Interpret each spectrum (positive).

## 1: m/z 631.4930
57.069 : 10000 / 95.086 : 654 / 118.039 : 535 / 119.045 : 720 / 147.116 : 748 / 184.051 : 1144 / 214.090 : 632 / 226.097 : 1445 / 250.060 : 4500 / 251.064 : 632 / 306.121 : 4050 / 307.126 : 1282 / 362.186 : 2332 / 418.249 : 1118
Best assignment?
By mass alone: 95.086 C7H11+, 57.069 C4H9+. No formula scored well. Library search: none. RT 3.5 min.

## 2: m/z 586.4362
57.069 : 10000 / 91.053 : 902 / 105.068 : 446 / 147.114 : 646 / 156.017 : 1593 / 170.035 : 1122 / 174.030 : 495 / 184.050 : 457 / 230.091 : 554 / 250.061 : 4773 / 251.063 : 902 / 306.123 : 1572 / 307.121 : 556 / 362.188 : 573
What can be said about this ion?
Best ion formula, uncertain: C36H61NO3P+. Class: Benzene and substituted derivatives. RT 3.5 min.
Fragment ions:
  362.188: C20H29NO3P+
  306.123: C16H21NO3P+
  250.061: C12H13NO3P+
  174.030: C6H9NO3P+
  105.068: C8H9+
  91.053: C7H7+
  57.069: C4H9+

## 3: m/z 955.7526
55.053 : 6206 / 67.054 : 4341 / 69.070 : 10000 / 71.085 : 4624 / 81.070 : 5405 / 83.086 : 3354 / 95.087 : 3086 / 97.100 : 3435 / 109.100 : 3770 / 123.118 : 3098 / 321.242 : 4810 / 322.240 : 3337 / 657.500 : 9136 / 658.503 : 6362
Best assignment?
Likely formula C57H104O9 ([M+Na]+, ion C57H104NaO9+). Class: Glycerolipids. RT 3.5 min.
Fragment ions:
  123.118: C9H15+
  109.100: C8H13+
  97.100: C7H13+
  95.087: C7H11+
  83.086: C6H11+
  81.070: C6H9+
  71.085: C5H11+
  69.070: C5H9+
  67.054: C5H7+
  55.053: C4H7+

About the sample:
Sample origin: Antarctic bacteria
Instrument: Agilent QTOF
Preparation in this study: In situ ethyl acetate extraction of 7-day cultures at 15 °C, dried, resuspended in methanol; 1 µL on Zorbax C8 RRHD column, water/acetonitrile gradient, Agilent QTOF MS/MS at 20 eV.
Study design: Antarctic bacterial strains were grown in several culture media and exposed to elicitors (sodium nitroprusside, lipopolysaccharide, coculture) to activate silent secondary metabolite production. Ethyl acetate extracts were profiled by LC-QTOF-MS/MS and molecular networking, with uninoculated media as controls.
Medium: IMA
Treatment: lipopolysaccharide (LPS)
Dataset: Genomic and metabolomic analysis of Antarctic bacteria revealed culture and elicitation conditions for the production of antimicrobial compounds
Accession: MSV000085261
